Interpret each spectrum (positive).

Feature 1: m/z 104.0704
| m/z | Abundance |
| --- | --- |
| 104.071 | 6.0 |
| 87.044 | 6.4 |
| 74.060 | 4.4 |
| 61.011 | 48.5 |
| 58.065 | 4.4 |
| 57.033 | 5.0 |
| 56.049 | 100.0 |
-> Likely formula C4H9NO2 ([M+H]+, ion C4H10NO2+). (p = 0.86). Retention 12.5 min. Energy setting: 50.
Peak formulas, by exact mass: 56.049 C3H6N+; 57.033 C3H5O+; 58.065 C3H8N+; 74.060 C3H8NO+; 87.044 C4H7O2+; 104.071 C4H10NO2+ (precursor)
Structure candidates for C4H9NO2 [M+H]+, most likely first: (3-aminooxetan-3-yl)methanol, NC1(CO)COC1: 0.11; other: 0.89

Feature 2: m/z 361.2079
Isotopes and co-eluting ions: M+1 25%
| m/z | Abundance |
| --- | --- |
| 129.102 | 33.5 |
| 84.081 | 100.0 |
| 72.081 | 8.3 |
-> Tentatively Lys-Val-Asp, CC(C)C(NC(=O)C(N)CCCCN)C(=O)NC(CC(=O)O)C(=O)O or a related isomer (C15H28N4O6, [M+H]+). (p = 0.52). Retention 12.5 min. Energy setting: 50.
Peak formulas, by exact mass: 72.081 C4H10N+; 84.081 C5H10N+; 129.102 C6H13N2O+
Structure candidates for C15H28N4O6 [M+H]+, most likely first: Lys-Val-Asp, CC(C)C(NC(=O)C(N)CCCCN)C(=O)NC(CC(=O)O)C(=O)O: 0.46; other: 0.54

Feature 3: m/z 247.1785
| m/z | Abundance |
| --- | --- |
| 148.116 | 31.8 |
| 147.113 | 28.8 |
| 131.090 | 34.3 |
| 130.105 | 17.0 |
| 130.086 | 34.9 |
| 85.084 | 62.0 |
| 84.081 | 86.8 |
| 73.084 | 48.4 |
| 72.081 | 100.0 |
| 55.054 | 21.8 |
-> Small ions: 84.081 C5H10N+, 72.081 C4H10N+, 55.054 C4H7+. Possible markers: 84.081 (lysine or pipecolate immonium). No formula scored well. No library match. The spectrum may be mixed. Retention 12.5 min. Energy setting: 50.

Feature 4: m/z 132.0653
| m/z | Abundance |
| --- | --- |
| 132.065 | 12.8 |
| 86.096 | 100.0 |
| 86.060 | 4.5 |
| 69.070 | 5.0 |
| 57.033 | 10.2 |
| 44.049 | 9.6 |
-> Composition C5H10NO3+; not identified further. Much of the strong signal is not assigned to this ion. The spectrum may be mixed. Retention 12.5 min. Energy setting: 50.

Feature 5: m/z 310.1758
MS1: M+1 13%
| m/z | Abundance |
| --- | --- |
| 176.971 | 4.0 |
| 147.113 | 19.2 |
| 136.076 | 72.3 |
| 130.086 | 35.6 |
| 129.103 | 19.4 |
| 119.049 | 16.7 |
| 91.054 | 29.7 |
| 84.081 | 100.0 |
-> Likely tyrosyllysine, NCCCCC(NC(=O)C(N)Cc1ccc(O)cc1)C(=O)O or a close isomer (C15H23N3O4, [M+H]+). Likely class: Carboxylic acids and derivatives. (p = 0.73). Retention 12.5 min. Energy setting: 50.
Peak formulas, by exact mass: 84.081 C5H10N+; 91.054 C7H7+; 119.049 C8H7O+; 129.103 C6H13N2O+; 130.086 C6H12NO2+; 136.076 C8H10NO+; 147.113 C6H15N2O2+
Structure candidates for C15H23N3O4 [M+H]+, most likely first: tyrosyllysine, NCCCCC(NC(=O)C(N)Cc1ccc(O)cc1)C(=O)O: 0.73; other: 0.27

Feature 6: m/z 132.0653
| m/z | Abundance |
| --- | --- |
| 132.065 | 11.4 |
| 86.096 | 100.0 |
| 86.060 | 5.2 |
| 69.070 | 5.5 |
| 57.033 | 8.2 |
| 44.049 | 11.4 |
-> Composition C5H10NO3+; not identified further. Much of the strong signal is not assigned to this ion. The spectrum may be mixed. Retention 12.4 min. Energy setting: 50.

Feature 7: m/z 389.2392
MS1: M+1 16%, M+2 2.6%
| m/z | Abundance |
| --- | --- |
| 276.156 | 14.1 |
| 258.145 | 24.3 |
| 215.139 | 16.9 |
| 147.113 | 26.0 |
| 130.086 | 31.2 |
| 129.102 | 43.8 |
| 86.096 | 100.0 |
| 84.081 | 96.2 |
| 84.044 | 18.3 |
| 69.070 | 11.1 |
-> Tentatively glutamylleucyllysine, CC(C)CC(NC(=O)C(N)CCC(=O)O)C(=O)NC(CCCCN)C(=O)O or a related isomer (C17H32N4O6, [M+H]+). Likely class: Polypeptides. (p = 0.52). Retention 12.5 min. Energy setting: 50.
Peak formulas, by exact mass: 69.070 C5H9+; 84.044 C4H6NO+; 84.081 C5H10N+; 86.096 C5H12N+; 129.102 C6H13N2O+; 130.086 C6H12NO2+; 147.113 C6H15N2O2+; 215.139 C10H19N2O3+; 258.145 C11H20N3O4+; 276.156 C11H22N3O5+
Structure candidates for C17H32N4O6 [M+H]+, most likely first: glutamylleucyllysine, CC(C)CC(NC(=O)C(N)CCC(=O)O)C(=O)NC(CCCCN)C(=O)O: 0.21; leucylglutamyllysine, CC(C)CC(N)C(=O)NC(CCC(=O)O)C(=O)NC(CCCCN)C(=O)O: 0.09; glutamylisoleucyllysine, CCC(C)C(NC(=O)C(N)CCC(=O)O)C(=O)NC(CCCCN)C(=O)O: 0.06; IEK, CCC(C)C(N)C(=O)NC(CCC(=O)O)C(=O)NC(CCCCN)C(=O)O: 0.04; other: 0.60

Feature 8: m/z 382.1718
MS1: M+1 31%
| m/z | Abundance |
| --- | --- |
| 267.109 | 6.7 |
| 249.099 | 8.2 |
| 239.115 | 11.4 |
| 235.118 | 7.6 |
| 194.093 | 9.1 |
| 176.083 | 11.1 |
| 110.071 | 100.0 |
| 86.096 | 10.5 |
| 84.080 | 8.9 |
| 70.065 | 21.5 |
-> Tentatively NC(Cc1cnc[nH]1)C(=O)NC(CCC(=O)O)C(=O)N1CCCC1C(=O)O or a related isomer (C16H23N5O6, [M+H]+). Likely class: Carboxylic acids and derivatives. (p = 0.67). Retention 12.4 min. Energy setting: 50.
Peak formulas, by exact mass: 70.065 C4H8N+; 84.080 C5H10N+; 86.096 C5H12N+; 110.071 C5H8N3+; 176.083 C9H10N3O+; 194.093 C9H12N3O2+; 239.115 C12H17NO4+•; 267.109 C11H15N4O4+
Structure candidates for C16H23N5O6 [M+H]+, most likely first: NC(Cc1cnc[nH]1)C(=O)NC(CCC(=O)O)C(=O)N1CCCC1C(=O)O: 0.67; other: 0.33

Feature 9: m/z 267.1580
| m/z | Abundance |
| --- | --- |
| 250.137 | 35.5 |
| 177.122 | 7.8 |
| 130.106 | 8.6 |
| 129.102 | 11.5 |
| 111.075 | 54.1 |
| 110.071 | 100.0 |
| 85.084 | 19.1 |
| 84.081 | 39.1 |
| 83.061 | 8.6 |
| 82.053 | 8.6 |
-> Small ions: 129.102 C6H13N2O+, 110.071 C5H8N3+, 84.081 C5H10N+. Possible markers: 110.071 (histidine immonium), 84.081 (lysine or pipecolate immonium). No formula scored well. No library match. The spectrum may be mixed. Retention 12.5 min. Energy setting: 50.

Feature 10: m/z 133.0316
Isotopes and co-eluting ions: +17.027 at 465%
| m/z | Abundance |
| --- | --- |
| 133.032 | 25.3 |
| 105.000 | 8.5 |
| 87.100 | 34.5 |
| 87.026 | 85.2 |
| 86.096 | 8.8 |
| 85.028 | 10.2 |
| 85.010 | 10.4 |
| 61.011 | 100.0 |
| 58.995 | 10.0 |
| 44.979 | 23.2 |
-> Likely formula C5H8O2S ([M+H]+, ion C5H9O2S+). (p = 0.73). Retention 12.5 min. Energy setting: 50.
Peak formulas, by exact mass: 44.979 CHS+; 58.995 C2H3S+; 61.011 C2H5S+; 85.010 C4H5S+; 85.028 C4H5O2+; 87.026 C4H7S+; 105.000 C3H5O2S+; 133.032 C5H9O2S+ (precursor)
Structure candidates for C5H8O2S [M+H]+, most likely first: 3-methylsulfanyloxolan-2-one, CSC1CCOC1=O: 0.19; other: 0.81

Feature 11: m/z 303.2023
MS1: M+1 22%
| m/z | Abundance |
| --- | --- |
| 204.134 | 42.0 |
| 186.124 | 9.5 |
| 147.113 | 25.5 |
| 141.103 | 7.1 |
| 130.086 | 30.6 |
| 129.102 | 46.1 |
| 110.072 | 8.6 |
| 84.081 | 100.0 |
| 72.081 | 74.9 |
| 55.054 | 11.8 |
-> Tentatively valylglycyllysine, CC(C)C(N)C(=O)NCC(=O)NC(CCCCN)C(=O)O or a related isomer (C13H26N4O4, [M+H]+). Likely class: Polypeptides. (p = 0.64). Retention 12.4 min. Energy setting: 50.
Peak formulas, by exact mass: 55.054 C4H7+; 72.081 C4H10N+; 84.081 C5H10N+; 110.072 C5H8N3+; 129.102 C6H13N2O+; 130.086 C6H12NO2+; 141.103 C7H13N2O+; 147.113 C6H15N2O2+; 186.124 C8H16N3O2+; 204.134 C8H18N3O3+
Structure candidates for C13H26N4O4 [M+H]+, most likely first: valylglycyllysine, CC(C)C(N)C(=O)NCC(=O)NC(CCCCN)C(=O)O: 0.64; other: 0.36

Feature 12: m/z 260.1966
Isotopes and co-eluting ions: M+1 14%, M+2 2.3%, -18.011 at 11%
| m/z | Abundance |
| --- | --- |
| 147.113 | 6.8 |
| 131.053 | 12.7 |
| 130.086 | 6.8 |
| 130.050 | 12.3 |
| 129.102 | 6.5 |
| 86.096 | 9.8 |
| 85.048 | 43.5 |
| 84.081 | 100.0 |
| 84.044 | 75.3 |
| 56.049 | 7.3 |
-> Tentatively H-Lys-Leu-OH, CC(C)CC(NC(=O)C(N)CCCCN)C(=O)O or a related isomer (C12H25N3O3, [M+H]+). Likely class: Carboxylic acids and derivatives. (p = 0.52). Retention 12.4 min. Energy setting: 50.
Peak formulas, by exact mass: 56.049 C3H6N+; 84.044 C4H6NO+; 84.081 C5H10N+; 86.096 C5H12N+; 129.102 C6H13N2O+; 130.050 C5H8NO3+; 130.086 C6H12NO2+; 147.113 C6H15N2O2+

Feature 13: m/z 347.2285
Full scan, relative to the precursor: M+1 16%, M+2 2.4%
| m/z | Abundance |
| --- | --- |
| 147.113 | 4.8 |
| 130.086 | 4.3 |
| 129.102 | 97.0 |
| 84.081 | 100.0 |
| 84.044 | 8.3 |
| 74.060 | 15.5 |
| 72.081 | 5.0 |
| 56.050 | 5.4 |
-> Tentatively Thr-Lys-Val, CC(C)C(NC(=O)C(CCCCN)NC(=O)C(N)C(C)O)C(=O)O or a related isomer (C15H30N4O5, [M+H]+). Likely class: Polypeptides. (p = 0.52). Retention 12.5 min. Energy setting: 50.
Peak formulas, by exact mass: 56.050 C3H6N+; 72.081 C4H10N+; 74.060 C3H8NO+; 84.044 C4H6NO+; 84.081 C5H10N+; 129.102 C6H13N2O+; 130.086 C6H12NO2+; 147.113 C6H15N2O2+
Structure candidates for C15H30N4O5 [M+H]+, most likely first: Thr-Lys-Val, CC(C)C(NC(=O)C(CCCCN)NC(=O)C(N)C(C)O)C(=O)O: 0.42; other: 0.58

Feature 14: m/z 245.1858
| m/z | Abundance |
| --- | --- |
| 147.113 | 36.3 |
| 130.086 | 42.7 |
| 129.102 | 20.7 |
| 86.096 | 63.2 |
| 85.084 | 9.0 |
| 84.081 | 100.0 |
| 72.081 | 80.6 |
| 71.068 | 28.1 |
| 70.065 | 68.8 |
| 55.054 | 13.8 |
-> Small ions: 147.113 C6H15N2O2+, 130.086 C6H12NO2+, 129.102 C6H13N2O+, 86.096 C5H12N+, 84.081 C5H10N+, 72.081 C4H10N+, 70.065 C4H8N+, 55.054 C4H7+. Possible markers: 86.096 (leucine or isoleucine immonium), 84.081 (lysine or pipecolate immonium), 70.065 (proline immonium). No formula scored well. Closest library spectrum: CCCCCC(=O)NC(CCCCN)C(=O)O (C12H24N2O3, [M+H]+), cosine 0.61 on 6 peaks; too weak to name it. The spectrum may be mixed. Retention 12.5 min. Energy setting: 50.

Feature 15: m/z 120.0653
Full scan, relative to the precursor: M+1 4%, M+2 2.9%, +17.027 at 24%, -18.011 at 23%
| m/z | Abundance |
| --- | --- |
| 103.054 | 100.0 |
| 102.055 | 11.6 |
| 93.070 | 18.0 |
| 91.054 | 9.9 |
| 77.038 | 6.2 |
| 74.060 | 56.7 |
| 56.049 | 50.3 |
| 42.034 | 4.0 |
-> Composition C4H10NO3+; not identified further. Likely class: Carboxylic acids and derivatives. (p = 1.00). Retention 12.5 min. Energy setting: 50.
Peak formulas, by exact mass: 42.034 C2H4N+; 56.049 C3H6N+; 74.060 C3H8NO+; 102.055 C4H8NO2+

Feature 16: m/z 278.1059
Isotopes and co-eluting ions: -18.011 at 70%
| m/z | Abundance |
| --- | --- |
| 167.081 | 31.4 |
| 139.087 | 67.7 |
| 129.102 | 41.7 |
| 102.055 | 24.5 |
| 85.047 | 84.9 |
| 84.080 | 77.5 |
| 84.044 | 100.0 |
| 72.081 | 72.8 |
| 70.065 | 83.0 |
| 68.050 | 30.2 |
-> [M+H]+ of C10H16N2O7, probably .gamma.-Glutamyl-L-glutamic Acid, NC(CCC(=O)NC(CCC(=O)O)C(=O)O)C(=O)O. Likely class: Carboxylic acids and derivatives. The selected precursor is its M+1 isotope peak. (p = 0.77). Retention 12.5 min. Energy setting: 50.

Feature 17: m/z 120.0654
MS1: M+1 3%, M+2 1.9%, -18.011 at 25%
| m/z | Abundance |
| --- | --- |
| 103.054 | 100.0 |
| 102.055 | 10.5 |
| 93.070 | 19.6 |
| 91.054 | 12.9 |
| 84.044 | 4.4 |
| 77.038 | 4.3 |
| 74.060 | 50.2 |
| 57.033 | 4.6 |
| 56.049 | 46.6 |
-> Composition C4H10NO3+; not identified further. Retention 12.4 min. Energy setting: 50.

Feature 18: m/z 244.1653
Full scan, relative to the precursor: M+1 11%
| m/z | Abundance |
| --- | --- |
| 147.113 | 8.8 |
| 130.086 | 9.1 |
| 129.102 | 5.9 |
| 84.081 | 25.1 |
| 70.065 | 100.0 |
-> Tentatively Lysylproline, NCCCCC(N)C(=O)N1CCCC1C(=O)O or a related isomer (C11H21N3O3, [M+H]+). Likely class: Carboxylic acids and derivatives. (p = 0.50). Retention 12.5 min. Energy setting: 50.
Peak formulas, by exact mass: 70.065 C4H8N+; 84.081 C5H10N+; 129.102 C6H13N2O+; 130.086 C6H12NO2+; 147.113 C6H15N2O2+
Structure candidates for C11H21N3O3 [M+H]+, most likely first: Lysylproline, NCCCCC(N)C(=O)N1CCCC1C(=O)O: 0.17; prolyllysine, NCCCCC(NC(=O)C1CCCN1)C(=O)O: 0.14; other: 0.69

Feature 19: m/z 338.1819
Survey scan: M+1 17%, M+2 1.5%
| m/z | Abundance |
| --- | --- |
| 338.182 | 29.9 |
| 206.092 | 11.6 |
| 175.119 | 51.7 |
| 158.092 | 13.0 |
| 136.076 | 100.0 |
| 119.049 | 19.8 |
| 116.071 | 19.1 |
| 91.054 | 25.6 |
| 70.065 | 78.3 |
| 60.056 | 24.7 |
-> Likely Kyotorphin, N=C(N)NCCCC(NC(=O)C(N)Cc1ccc(O)cc1)C(=O)O or a close isomer (C15H23N5O4, [M+H]+). Likely class: Carboxylic acids and derivatives. (p = 0.82). Retention 12.5 min. Energy setting: 50.
Peak formulas, by exact mass: 70.065 C4H8N+; 91.054 C7H7+; 116.071 C5H10NO2+; 119.049 C8H7O+; 136.076 C8H10NO+; 158.092 C6H12N3O2+; 175.119 C6H15N4O2+; 206.092 C10H12N3O2+; 338.182 C15H24N5O4+ (precursor)
Structure candidates for C15H23N5O4 [M+H]+, most likely first: Kyotorphin, N=C(N)NCCCC(NC(=O)C(N)Cc1ccc(O)cc1)C(=O)O: 0.82; other: 0.18

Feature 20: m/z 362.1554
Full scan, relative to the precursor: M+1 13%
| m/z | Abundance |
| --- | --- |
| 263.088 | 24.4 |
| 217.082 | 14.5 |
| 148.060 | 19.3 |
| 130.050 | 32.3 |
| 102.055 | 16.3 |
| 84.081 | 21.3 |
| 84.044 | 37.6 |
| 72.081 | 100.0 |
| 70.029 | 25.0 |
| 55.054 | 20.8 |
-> Tentatively Val-Asp-Glu, CC(C)C(N)C(=O)NC(CC(=O)O)C(=O)NC(CCC(=O)O)C(=O)O or a related isomer (C14H23N3O8, [M+H]+). (p = 0.53). Retention 12.5 min. Energy setting: 50.
Peak formulas, by exact mass: 55.054 C4H7+; 70.029 C3H4NO+; 72.081 C4H10N+; 84.044 C4H6NO+; 84.081 C5H10N+; 102.055 C4H8NO2+; 130.050 C5H8NO3+; 148.060 C5H10NO4+; 217.082 C8H13N2O5+; 263.088 C9H15N2O7+
Structure candidates for C14H23N3O8 [M+H]+, most likely first: Val-Asp-Glu, CC(C)C(N)C(=O)NC(CC(=O)O)C(=O)NC(CCC(=O)O)C(=O)O: 0.26; CC(C)C(N)C(=O)NC(CC(=O)NC(CCC(=O)O)C(=O)O)C(=O)O (in silico): 0.04; other: 0.70

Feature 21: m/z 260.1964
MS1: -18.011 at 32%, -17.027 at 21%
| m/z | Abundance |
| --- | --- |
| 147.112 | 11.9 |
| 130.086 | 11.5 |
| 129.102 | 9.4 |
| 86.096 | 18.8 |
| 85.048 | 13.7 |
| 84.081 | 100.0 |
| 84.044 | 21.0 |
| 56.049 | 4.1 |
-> Tentatively H-Lys-Leu-OH, CC(C)CC(NC(=O)C(N)CCCCN)C(=O)O or a related isomer (C12H25N3O3, [M+H]+). Likely class: Carboxylic acids and derivatives. (p = 0.55). Retention 12.5 min. Energy setting: 50.
Peak formulas, by exact mass: 56.049 C3H6N+; 84.044 C4H6NO+; 84.081 C5H10N+; 86.096 C5H12N+; 129.102 C6H13N2O+; 130.086 C6H12NO2+; 147.112 C6H15N2O2+
Structure candidates for C12H25N3O3 [M+H]+, most likely first: H-Lys-Leu-OH, CC(C)CC(NC(=O)C(N)CCCCN)C(=O)O: 0.55; Lysyl-Isoleucine, CCC(C)C(NC(=O)C(N)CCCCN)C(=O)O: 0.04; other: 0.41

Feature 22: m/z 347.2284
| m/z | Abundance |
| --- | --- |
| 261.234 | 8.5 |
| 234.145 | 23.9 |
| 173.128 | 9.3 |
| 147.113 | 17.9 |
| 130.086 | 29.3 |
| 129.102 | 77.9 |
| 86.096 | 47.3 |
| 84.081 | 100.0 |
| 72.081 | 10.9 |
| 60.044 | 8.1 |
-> Tentatively isoleucylseryllysine, CCC(C)C(N)C(=O)NC(CO)C(=O)NC(CCCCN)C(=O)O or a related isomer (C15H30N4O5, [M+H]+). Likely class: Polypeptides. (p = 0.52). Retention 12.5 min. Energy setting: 50.
Peak formulas, by exact mass: 60.044 C2H6NO+; 72.081 C4H10N+; 84.081 C5H10N+; 86.096 C5H12N+; 129.102 C6H13N2O+; 130.086 C6H12NO2+; 147.113 C6H15N2O2+; 173.128 C8H17N2O2+; 234.145 C9H20N3O4+
Structure candidates for C15H30N4O5 [M+H]+, most likely first: isoleucylseryllysine, CCC(C)C(N)C(=O)NC(CO)C(=O)NC(CCCCN)C(=O)O: 0.23; Leu-Ser-Lys, CC(C)CC(N)C(=O)NC(CO)C(=O)NC(CCCCN)C(=O)O: 0.03; other: 0.74

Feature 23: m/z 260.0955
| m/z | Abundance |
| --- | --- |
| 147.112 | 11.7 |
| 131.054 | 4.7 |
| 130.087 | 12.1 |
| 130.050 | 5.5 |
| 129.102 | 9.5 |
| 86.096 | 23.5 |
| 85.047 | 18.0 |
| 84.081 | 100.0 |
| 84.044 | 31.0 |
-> Composition C10H15N2O6+; not identified further. Likely class: Carboxylic acids and derivatives. The selected precursor is its M+1 isotope peak. (p = 0.94) The spectrum may be mixed. Retention 12.5 min. Energy setting: 50.

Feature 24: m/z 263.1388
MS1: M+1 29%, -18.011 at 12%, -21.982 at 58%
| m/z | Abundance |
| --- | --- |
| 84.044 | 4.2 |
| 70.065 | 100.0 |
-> Ion formula probably C14H19N2O3+. (p = 0.68). Retention 12.4 min. Energy setting: 50.
Peak formulas, by exact mass: 70.065 C4H8N+; 84.044 C4H6NO+

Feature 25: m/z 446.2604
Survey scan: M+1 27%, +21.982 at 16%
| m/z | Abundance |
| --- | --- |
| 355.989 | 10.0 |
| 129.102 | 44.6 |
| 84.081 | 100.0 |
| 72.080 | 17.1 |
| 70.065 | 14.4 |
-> Likely formula C19H35N5O7 ([M+H]+, ion C19H36N5O7+). This scan alone may not settle the call. (p = 0.90). Retention 12.4 min. Energy setting: 50.
Peak formulas, by exact mass: 70.065 C4H8N+; 72.080 C4H10N+; 84.081 C5H10N+; 129.102 C6H13N2O+

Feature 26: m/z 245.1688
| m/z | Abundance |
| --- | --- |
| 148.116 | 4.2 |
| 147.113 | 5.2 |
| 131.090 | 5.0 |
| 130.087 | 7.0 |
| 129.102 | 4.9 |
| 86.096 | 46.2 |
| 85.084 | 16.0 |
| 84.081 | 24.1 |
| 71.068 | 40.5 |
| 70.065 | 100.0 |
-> Likely formula C11H21N3O3 ([M+H]+, ion C11H22N3O3+). Likely class: Carboxylic acids and derivatives. The selected precursor is its M+1 isotope peak. (p = 0.92) The spectrum may be mixed. Retention 12.4 min. Energy setting: 50.

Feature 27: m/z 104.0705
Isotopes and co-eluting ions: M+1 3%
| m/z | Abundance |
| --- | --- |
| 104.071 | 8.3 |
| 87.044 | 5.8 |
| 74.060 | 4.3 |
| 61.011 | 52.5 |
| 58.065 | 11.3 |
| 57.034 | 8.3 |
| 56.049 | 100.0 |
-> Likely formula C4H9NO2 ([M+H]+, ion C4H10NO2+). (p = 0.86). Retention 12.4 min. Energy setting: 50.
Peak formulas, by exact mass: 56.049 C3H6N+; 57.034 C3H5O+; 58.065 C3H8N+; 74.060 C3H8NO+; 87.044 C4H7O2+; 104.071 C4H10NO2+ (precursor)
Structure candidates for C4H9NO2 [M+H]+, most likely first: (3-aminooxetan-3-yl)methanol, NC1(CO)COC1: 0.11; other: 0.89

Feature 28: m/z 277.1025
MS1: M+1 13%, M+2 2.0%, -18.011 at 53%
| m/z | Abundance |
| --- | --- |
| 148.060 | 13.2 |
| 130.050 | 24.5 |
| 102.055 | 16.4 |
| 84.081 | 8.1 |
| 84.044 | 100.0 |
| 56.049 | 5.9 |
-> Tentatively Glu-glu, NC(CCC(=O)O)C(=O)NC(CCC(=O)O)C(=O)O or a related isomer (C10H16N2O7, [M+H]+). Likely class: Carboxylic acids and derivatives. (p = 0.70). Retention 12.5 min. Energy setting: 50.
Peak formulas, by exact mass: 56.049 C3H6N+; 84.044 C4H6NO+; 84.081 C5H10N+; 102.055 C4H8NO2+; 130.050 C5H8NO3+; 148.060 C5H10NO4+
Structure candidates for C10H16N2O7 [M+H]+, most likely first: Glu-glu, NC(CCC(=O)O)C(=O)NC(CCC(=O)O)C(=O)O: 0.70; .gamma.-Glutamyl-L-glutamic Acid, NC(CCC(=O)NC(CCC(=O)O)C(=O)O)C(=O)O: 0.07; other: 0.23

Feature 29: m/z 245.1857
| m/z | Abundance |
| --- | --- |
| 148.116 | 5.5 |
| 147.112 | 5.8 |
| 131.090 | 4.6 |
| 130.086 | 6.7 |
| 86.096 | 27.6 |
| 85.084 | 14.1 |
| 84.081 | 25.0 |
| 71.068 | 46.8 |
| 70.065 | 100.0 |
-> Likely formula C12H24N2O3 ([M+H]+, ion C12H25N2O3+). Likely class: Carboxylic acids and derivatives. (p = 0.73) The spectrum may be mixed. Retention 12.4 min. Energy setting: 50.
Peak formulas, by exact mass: 70.065 C4H8N+; 84.081 C5H10N+; 86.096 C5H12N+; 130.086 C6H12NO2+; 147.112 C6H15N2O2+
Structure candidates for C12H24N2O3 [M+H]+, most likely first: 6-amino-2-(hexanoylamino)hexanoic acid, CCCCCC(=O)NC(CCCCN)C(=O)O: 0.11; Ornithine-C7:0, CCCCCCC(=O)NC(CCCN)C(=O)O: 0.05; other: 0.84

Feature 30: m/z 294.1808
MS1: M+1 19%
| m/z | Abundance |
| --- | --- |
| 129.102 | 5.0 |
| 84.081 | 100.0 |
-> Tentatively Lysylphenylalanine, NCCCCC(N)C(=O)NC(Cc1ccccc1)C(=O)O or a related isomer (C15H23N3O3, [M+H]+). Likely class: Carboxylic acids and derivatives. (p = 0.53). Retention 12.4 min. Energy setting: 50.
Peak formulas, by exact mass: 84.081 C5H10N+; 129.102 C6H13N2O+
Structure candidates for C15H23N3O3 [M+H]+, most likely first: Lysylphenylalanine, NCCCCC(N)C(=O)NC(Cc1ccccc1)C(=O)O: 0.35; phenylalanyllysine, NCCCCC(NC(=O)C(N)Cc1ccccc1)C(=O)O: 0.06; other: 0.59

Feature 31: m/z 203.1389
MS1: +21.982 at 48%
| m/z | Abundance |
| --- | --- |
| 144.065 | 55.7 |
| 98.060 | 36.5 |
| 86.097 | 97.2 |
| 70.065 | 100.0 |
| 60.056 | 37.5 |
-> Likely formula C9H18N2O3 ([M+H]+, ion C9H19N2O3+). (p = 0.72). Retention 12.6 min. Energy setting: 50.
Peak formulas, by exact mass: 70.065 C4H8N+; 86.097 C5H12N+; 98.060 C5H8NO+; 144.065 C6H10NO3+

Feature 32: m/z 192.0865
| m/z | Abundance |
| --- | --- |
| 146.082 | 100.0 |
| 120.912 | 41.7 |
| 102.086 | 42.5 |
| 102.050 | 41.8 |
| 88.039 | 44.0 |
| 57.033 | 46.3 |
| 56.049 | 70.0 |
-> Likely formula C7H13NO5 ([M+H]+, ion C7H14NO5+). Likely class: Carboxylic acids and derivatives. (p = 0.84). Retention 12.5 min. Energy setting: 50.
Peak formulas, by exact mass: 56.049 C3H6N+; 57.033 C3H5O+; 88.039 C3H6NO2+; 146.082 C6H12NO3+

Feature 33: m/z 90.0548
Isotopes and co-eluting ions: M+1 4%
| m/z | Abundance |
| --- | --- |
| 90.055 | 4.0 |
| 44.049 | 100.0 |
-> Likely formula C3H7NO2 ([M+H]+, ion C3H8NO2+). (p = 0.76). Retention 12.5 min. Energy setting: 50.
Peak formulas, by exact mass: 44.049 C2H6N+; 90.055 C3H8NO2+ (precursor)
Structure candidates for C3H7NO2 [M+H]+, most likely first: Alanine, CC(N)C(=O)O: 0.34; beta-Alanine, NCCC(=O)O: 0.04; Sarcosine, CNCC(=O)O: 0.03; other: 0.59

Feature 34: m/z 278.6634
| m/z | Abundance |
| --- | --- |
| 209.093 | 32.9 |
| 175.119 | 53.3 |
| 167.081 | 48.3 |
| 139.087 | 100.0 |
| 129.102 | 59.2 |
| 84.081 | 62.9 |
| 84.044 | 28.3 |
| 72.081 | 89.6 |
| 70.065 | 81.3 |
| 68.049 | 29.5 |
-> Small ions: 72.081 C4H10N+, 70.065 C4H8N+, 68.049 C4H6N+. Possible markers: 70.065 (proline immonium). No formula scored well. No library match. Retention 12.5 min. Energy setting: 50.

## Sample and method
MS platform: Thermo Orbitrap Exploris 240
Run type: pooled QC
This injection: material: Bacterial cells
Dataset: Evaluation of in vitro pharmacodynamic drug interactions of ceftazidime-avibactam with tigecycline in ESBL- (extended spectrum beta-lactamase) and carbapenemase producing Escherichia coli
